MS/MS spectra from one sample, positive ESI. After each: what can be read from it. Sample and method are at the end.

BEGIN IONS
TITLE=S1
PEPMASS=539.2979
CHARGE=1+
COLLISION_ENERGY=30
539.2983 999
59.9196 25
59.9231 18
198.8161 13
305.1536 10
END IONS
Composition C30H44NaO7+; not identified further. This ion alone may not settle the call. Retention time: 14.7 min.

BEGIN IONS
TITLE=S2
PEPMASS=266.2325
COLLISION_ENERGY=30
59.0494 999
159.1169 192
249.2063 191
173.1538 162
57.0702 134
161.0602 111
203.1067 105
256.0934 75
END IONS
[M+NH4]+ of C13H28O4; a weak lead is Tri(propylene glycol) butyl ether, CCCCOCC(C)OCC(C)OCC(C)O or something close to it. Retention time: 14.6 min.
Structure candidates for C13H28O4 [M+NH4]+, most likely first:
Tri(propylene glycol) butyl ether, CCCCOCC(C)OCC(C)OCC(C)O 36%
3-[3-(3-butoxypropoxy)propoxy]propan-1-ol, CCCCOCCCOCCCOCCCO 14%
other 50%
Peak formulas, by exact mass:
m/z 249.2063 C13H29O4+ loss of NH3
m/z 173.1538 C10H21O2+ loss of C3H11NO2
m/z 59.0494 C3H7O+
m/z 57.0702 C4H9+

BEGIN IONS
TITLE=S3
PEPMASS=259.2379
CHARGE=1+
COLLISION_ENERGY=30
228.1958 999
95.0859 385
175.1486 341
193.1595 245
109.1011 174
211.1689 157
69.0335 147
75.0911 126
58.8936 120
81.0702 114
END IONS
Mass differences fit CH5N to 228.1958. Tentative formulas, best first: C14H31N2O2+ (score 0.62, explains 56%). Under C14H31N2O2+: main product ions: 228.1958 C13H26NO2+, 109.1011 C8H13+, 95.0859 C7H11+, 81.0702 C6H9+, 75.0911 C3H11N2+, 69.0335 C4H5O+. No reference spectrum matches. Retention time: 14.6 min.

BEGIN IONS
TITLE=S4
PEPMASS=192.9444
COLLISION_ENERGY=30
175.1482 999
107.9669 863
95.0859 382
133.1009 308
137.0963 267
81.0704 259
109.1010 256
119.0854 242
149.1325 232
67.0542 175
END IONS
No confident formula. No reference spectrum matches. The spectrum may be mixed. Retention time: 14.5 min.

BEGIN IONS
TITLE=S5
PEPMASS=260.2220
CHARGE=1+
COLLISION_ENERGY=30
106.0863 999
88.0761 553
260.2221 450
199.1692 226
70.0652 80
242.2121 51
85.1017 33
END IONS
Likely N,N-bis(2-hydroxyethyl)decanamide, CCCCCCCCCC(=O)N(CCO)CCO (C14H29NO3, [M+H]+). Retention time: 14.8 min.
Structure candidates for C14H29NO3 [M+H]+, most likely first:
N,N-bis(2-hydroxyethyl)decanamide, CCCCCCCCCC(=O)N(CCO)CCO 77%
other 23%
Peak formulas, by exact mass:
m/z 260.2221 C14H30NO3+ (precursor)
m/z 242.2121 C14H28NO2+ loss of H2O
m/z 199.1692 C12H23O2+ loss of C2H7NO
m/z 106.0863 C4H12NO2+ from *N(CCO)CCO
m/z 88.0761 C4H10NO+
m/z 70.0652 C4H8N+

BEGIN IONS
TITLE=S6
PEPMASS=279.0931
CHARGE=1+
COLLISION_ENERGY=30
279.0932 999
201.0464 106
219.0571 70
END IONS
Likely Triphenylphosphine oxide, O=P(c1ccccc1)(c1ccccc1)c1ccccc1 (C18H15OP, [M+H]+). Class: Benzene and substituted derivatives. Retention time: 14.6 min.
Structure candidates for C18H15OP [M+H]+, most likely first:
Triphenylphosphine oxide, O=P(c1ccccc1)(c1ccccc1)c1ccccc1 80%
other 20%
Peak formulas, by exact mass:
m/z 279.0932 C18H16OP+ (precursor)
m/z 201.0464 C12H10OP+ from *P(=O)(c1ccccc1)c1ccccc1

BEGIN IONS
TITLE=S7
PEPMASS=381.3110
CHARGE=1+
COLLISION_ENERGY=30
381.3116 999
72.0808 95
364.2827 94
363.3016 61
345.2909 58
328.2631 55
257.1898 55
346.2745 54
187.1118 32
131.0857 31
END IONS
Composition C22H41N2O3+; not identified further. A better scan would help confirm this. Retention time: 14.4 min.
Peak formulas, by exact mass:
m/z 381.3116 C22H41N2O3+ (precursor)
m/z 363.3016 C22H39N2O2+ loss of H2O
m/z 346.2745 C22H36NO2+ loss of H2O + NH3
m/z 345.2909 C22H37N2O+ loss of 2 H2O
m/z 328.2631 C22H34NO+ loss of 2 H2O + NH3
m/z 187.1118 C13H15O+
m/z 131.0857 C10H11+
m/z 72.0808 C4H10N+

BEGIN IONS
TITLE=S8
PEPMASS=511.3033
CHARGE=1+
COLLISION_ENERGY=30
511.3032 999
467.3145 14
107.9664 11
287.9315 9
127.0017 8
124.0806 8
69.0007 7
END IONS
Composition C29H44NaO6+; not identified further. This ion alone may not settle the call. Retention time: 14.6 min.

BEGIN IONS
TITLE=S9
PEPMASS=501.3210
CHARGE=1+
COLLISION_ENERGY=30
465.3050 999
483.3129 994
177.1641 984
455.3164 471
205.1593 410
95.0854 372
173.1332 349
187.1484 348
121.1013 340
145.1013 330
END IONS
Composition C30H45O6+; not identified further. Retention time: 14.6 min.
Peak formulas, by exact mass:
m/z 455.3164 C29H43O4+ loss of CH2O2
m/z 205.1593 C14H21O+
m/z 187.1484 C14H19+
m/z 177.1641 C13H21+
m/z 173.1332 C13H17+
m/z 145.1013 C11H13+
m/z 121.1013 C9H13+
m/z 95.0854 C7H11+

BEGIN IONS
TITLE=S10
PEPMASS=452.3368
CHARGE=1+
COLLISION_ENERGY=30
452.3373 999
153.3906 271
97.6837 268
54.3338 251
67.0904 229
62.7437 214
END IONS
Composition C26H46NO5+; not identified further. A better scan would help confirm this. Retention time: 14.2 min.

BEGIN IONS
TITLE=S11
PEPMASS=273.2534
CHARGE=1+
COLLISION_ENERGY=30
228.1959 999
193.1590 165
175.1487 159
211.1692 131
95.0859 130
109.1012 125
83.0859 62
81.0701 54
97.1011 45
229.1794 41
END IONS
Best ion formula, uncertain: C15H33N2O2+. A better scan would help confirm this. Retention time: 14.6 min.
Peak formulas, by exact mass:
m/z 228.1959 C13H26NO2+ loss of C2H7N
m/z 109.1012 C8H13+
m/z 97.1011 C7H13+
m/z 95.0859 C7H11+
m/z 83.0859 C6H11+
m/z 81.0701 C6H9+

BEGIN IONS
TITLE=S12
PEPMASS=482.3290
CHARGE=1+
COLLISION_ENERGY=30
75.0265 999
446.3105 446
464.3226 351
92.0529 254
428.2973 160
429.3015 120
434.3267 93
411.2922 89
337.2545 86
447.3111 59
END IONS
[M+H]+ of C27H47NO4S; best candidate, uncertain: CSCCNC(=O)CCC(C)C1CCC2C3C(O)C(O)C4CC(O)CCC4(C)C3CCC12C. Class: Steroids and steroid derivatives. Retention time: 14.6 min.
Structure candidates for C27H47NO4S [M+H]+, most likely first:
CSCCNC(=O)CCC(C)C1CCC2C3C(O)C(O)C4CC(O)CCC4(C)C3CCC12C 54%
CSCCNC(=O)CCC(C)C1CCC2C3C(O)CC4CC(O)CCC4(C)C3CC(O)C12C 17%
other 29%
Peak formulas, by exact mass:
m/z 446.3105 C27H44NO2S+ loss of 2 H2O
m/z 434.3267 C26H44NO4+ loss of CH4S
m/z 428.2973 C27H42NOS+ loss of 3 H2O
m/z 411.2922 C24H43O3S+ loss of C3H5NO
m/z 92.0529 C3H10NS+
m/z 75.0265 C3H7S+

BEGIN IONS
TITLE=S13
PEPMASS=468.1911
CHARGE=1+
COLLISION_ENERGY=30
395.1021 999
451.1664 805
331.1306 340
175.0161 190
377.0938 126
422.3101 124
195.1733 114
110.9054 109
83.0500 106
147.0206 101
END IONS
No confident formula. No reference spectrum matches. Retention time: 14.7 min.

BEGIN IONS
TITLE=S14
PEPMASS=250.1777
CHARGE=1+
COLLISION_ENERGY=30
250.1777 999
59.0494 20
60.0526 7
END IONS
[M+Na]+ of C13H25NO2; a weak lead is 13-aminotridec-8-enoic acid, NCCCCC=CCCCCCCC(=O)O or something close to it. This ion alone may not settle the call. Retention time: 14.6 min.
Peak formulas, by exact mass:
m/z 250.1777 C13H25NNaO2+ (precursor)
m/z 59.0494 C3H7O+

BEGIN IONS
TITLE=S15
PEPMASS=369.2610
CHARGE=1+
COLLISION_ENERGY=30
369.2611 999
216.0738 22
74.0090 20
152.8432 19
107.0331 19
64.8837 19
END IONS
Composition C19H38NaO5+; not identified further. This ion alone may not settle the call. Retention time: 14.7 min.

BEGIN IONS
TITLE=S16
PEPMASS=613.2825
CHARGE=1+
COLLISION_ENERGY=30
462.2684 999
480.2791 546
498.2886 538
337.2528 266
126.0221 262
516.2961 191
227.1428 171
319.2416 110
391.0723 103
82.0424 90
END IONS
Composition C26H49N2O10S2+; not identified further. Retention time: 14.4 min.

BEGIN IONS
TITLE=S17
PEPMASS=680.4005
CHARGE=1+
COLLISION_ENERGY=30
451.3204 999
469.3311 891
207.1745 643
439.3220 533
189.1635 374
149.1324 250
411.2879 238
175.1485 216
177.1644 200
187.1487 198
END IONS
[M+NH4]+ of C36H54O11; a weak lead is CC1(C(=O)O)CC(=O)C2(C)CCC3(C)C(=CCC4C5(C)CCC(OC6OC(C(=O)O)C(O)C(O)C6O)C(C)(CO)C5CCC43C)C2C1 or something close to it. Retention time: 14.5 min.
Peak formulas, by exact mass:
m/z 469.3311 C30H45O4+
m/z 451.3204 C30H43O3+
m/z 439.3220 C29H43O3+
m/z 207.1745 C14H23O+
m/z 189.1635 C14H21+
m/z 187.1487 C14H19+
m/z 177.1644 C13H21+
m/z 175.1485 C13H19+
m/z 149.1324 C11H17+

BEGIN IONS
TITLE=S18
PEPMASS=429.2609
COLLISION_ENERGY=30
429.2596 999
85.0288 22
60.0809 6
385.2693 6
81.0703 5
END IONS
[M+Na]+ of C24H38O5; a weak lead is 3-alpha-7-beta-12-keto, CC(CCC(=O)O)C1CCC2C3C(O)CC4CC(O)CCC4(C)C3CC(=O)C12C or something close to it. This ion alone may not settle the call. Retention time: 14.3 min.
Peak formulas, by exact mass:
m/z 429.2596 C24H38NaO5+ (precursor)
m/z 85.0288 C4H5O2+
m/z 81.0703 C6H9+

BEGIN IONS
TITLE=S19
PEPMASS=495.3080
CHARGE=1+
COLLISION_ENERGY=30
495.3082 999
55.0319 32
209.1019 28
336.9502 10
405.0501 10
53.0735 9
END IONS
Composition C29H44NaO5+; not identified further. This ion alone may not settle the call. Retention time: 14.5 min.

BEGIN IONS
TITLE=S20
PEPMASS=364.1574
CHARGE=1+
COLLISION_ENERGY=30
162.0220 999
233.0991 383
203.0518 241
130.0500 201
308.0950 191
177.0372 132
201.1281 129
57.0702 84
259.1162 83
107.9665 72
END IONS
Mass differences fit C4H8 to 308.0950. Tentative formulas, best first: C19H26NO4S+ (score 0.59, explains 72%). The first would be C19H25NO4S as [M+H]+. Under C19H26NO4S+: main product ions: 308.0950 C15H18NO4S+, 259.1162 C16H19OS+, 233.0991 C14H17OS+, 203.0518 C12H11OS+, 201.1281 C14H17O+, 177.0372 C10H9OS+, 162.0220 C5H8NO3S+, 130.0500 C5H8NO3+, 57.0702 C4H9+. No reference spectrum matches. Retention time: 14.3 min.

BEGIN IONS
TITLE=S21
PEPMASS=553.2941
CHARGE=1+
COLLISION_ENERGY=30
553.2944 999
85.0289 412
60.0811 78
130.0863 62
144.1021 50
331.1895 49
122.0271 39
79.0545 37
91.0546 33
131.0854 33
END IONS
Tentative formulas, best first: C28H45N2O7S+ (score 0.71, explains 95%). Under C28H45N2O7S+: peaks explained: 144.1021 C7H14NO2+, 131.0854 C10H11+, 130.0863 C6H12NO2+, 122.0271 C3H8NO2S+, 91.0546 C7H7+, 85.0289 C4H5O2+, 79.0545 C6H7+, 60.0811 C3H10N+. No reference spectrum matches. Retention time: 14.4 min.

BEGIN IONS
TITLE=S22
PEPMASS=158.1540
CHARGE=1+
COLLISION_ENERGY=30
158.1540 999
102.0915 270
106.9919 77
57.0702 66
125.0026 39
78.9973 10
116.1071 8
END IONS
C9H20NO+; most likely C9H19NO as [M+H]+. No structure assigned. Retention time: 14.6 min.
Peak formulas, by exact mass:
m/z 158.1540 C9H20NO+ (precursor)
m/z 102.0915 C5H12NO+ loss of C4H8
m/z 57.0702 C4H9+

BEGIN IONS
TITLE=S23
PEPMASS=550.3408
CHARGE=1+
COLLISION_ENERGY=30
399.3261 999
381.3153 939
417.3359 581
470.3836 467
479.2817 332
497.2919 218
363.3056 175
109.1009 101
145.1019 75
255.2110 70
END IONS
Composition C27H52NO8S+; not identified further. Retention time: 14.5 min.

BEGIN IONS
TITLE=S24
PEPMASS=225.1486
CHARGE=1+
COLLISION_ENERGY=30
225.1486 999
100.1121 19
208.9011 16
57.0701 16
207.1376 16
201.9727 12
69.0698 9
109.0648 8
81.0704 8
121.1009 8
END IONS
Best ion formula, uncertain: C13H21O3+. Retention time: 14.7 min.
Peak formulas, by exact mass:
m/z 225.1486 C13H21O3+ (precursor)
m/z 207.1376 C13H19O2+ loss of H2O
m/z 121.1009 C9H13+
m/z 109.0648 C7H9O+
m/z 81.0704 C6H9+
m/z 69.0698 C5H9+
m/z 57.0701 C4H9+

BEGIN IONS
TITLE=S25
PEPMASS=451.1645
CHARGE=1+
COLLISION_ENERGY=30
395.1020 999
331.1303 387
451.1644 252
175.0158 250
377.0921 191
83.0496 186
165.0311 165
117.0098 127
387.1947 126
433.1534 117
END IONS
Mass differences fit H2O to 433.1534, C4H8 to 395.1020. Tentative formulas, best first: C19H33O8P2+ (score 0.90, explains 92%). The first would be C19H32O8P2 as [M+H]+. Under C19H33O8P2+: assigned ions: 433.1534 C19H31O7P2+, 395.1020 C15H25O8P2+, 377.0921 C15H23O7P2+, 175.0158 C6H8O4P+, 165.0311 C5H10O4P+, 83.0496 C5H7O+. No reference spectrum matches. Retention time: 14.7 min.

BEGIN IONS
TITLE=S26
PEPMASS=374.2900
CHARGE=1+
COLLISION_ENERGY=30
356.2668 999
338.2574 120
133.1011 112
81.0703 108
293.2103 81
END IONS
Low-mass fragments fit 133.1011 C10H13+, 81.0703 C6H9+. No confident formula. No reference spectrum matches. Retention time: 14.4 min.

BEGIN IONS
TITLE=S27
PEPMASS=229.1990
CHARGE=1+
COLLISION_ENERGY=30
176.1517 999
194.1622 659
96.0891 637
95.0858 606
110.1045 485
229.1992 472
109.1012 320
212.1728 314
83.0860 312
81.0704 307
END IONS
Composition C13H26NO2+; not identified further. What was isolated is the M+1 isotope of that ion. Retention time: 14.6 min.

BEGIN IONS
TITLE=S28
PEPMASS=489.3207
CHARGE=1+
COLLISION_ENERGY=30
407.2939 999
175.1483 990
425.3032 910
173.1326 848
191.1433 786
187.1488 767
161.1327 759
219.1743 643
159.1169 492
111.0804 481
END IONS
C29H45O6+; most likely C29H44O6 as [M+H]+. No structure assigned. Retention time: 14.6 min.
Peak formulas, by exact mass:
m/z 407.2939 C28H39O2+ loss of CH6O4
m/z 219.1743 C15H23O+
m/z 191.1433 C13H19O+
m/z 187.1488 C14H19+
m/z 175.1483 C13H19+
m/z 173.1326 C13H17+
m/z 161.1327 C12H17+
m/z 159.1169 C12H15+
m/z 111.0804 C7H11O+

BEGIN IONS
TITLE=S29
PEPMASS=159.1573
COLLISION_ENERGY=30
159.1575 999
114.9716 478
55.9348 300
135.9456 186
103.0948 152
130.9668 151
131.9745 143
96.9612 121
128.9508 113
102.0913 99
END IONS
Composition C9H20NO+; not identified further. What was isolated is the M+1 isotope of that ion. Retention time: 14.6 min.

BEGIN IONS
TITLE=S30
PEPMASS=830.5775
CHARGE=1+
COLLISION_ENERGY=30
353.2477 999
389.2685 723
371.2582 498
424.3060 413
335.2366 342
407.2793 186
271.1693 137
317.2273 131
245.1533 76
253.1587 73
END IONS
[2M+NH4]+ of C24H38O5; best candidate, uncertain: 3-alpha-7-beta-12-keto, CC(CCC(=O)O)C1CCC2C3C(O)CC4CC(O)CCC4(C)C3CC(=O)C12C. This ion alone may not settle the call. Retention time: 14.2 min.
Peak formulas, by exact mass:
m/z 424.3060 C24H42NO5+
m/z 407.2793 C24H39O5+
m/z 389.2685 C24H37O4+
m/z 371.2582 C24H35O3+
m/z 353.2477 C24H33O2+
m/z 335.2366 C24H31O+
m/z 317.2273 C24H29+
m/z 271.1693 C18H23O2+
m/z 253.1587 C18H21O+
m/z 245.1533 C16H21O2+

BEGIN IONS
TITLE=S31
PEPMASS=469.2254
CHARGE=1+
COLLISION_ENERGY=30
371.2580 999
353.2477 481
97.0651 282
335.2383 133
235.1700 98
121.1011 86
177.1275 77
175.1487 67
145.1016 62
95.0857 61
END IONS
Best ion formula, uncertain: C24H37O7S+. Retention time: 14.2 min.
Peak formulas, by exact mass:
m/z 371.2580 C24H35O3+ loss of H2O4S
m/z 235.1700 C15H23O2+
m/z 177.1275 C12H17O+
m/z 175.1487 C13H19+
m/z 145.1016 C11H13+
m/z 121.1011 C9H13+
m/z 97.0651 C6H9O+
m/z 95.0857 C7H11+

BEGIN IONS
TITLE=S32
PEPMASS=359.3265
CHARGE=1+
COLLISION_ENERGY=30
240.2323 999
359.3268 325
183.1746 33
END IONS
Likely CCCCCCCCCCCC(=O)NCCC[N+](C)(C)CC(O)CO or a close isomer (C20H43N2O3, [M]+). Retention time: 14.7 min.
Structure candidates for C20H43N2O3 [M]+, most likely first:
CCCCCCCCCCCC(=O)NCCC[N+](C)(C)CC(O)CO 72%
other 28%
Peak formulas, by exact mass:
m/z 359.3268 C20H43N2O3+ (precursor)
m/z 240.2323 C15H30NO+

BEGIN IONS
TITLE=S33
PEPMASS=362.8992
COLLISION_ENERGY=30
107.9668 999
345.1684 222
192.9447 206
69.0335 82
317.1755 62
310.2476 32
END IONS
Reads as salt cluster ion (N4O12Na5+). Retention time: 14.4 min.

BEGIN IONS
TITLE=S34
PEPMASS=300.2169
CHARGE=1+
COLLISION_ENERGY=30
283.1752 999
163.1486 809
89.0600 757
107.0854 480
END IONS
Best ion formula, uncertain: C16H30NO4+. Retention time: 14.8 min.
Peak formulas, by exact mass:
m/z 163.1486 C12H19+
m/z 107.0854 C8H11+

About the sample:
Acquired on: Thermo Q Exactive Orbitrap
Preparation in this study: Intestinal contents lysed in acetonitrile/methanol/ammonium bicarbonate, proteins precipitated with methanol, dried and reconstituted; RPLC positive mode on Hypersil Gold C18, Q Exactive HF Orbitrap, 30 min gradient.
Run type: pooled QC
This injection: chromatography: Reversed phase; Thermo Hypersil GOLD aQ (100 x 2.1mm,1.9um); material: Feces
Study: An anaerobic pathogen operates oxidative metabolism to colonize the inflamed intestine
Repository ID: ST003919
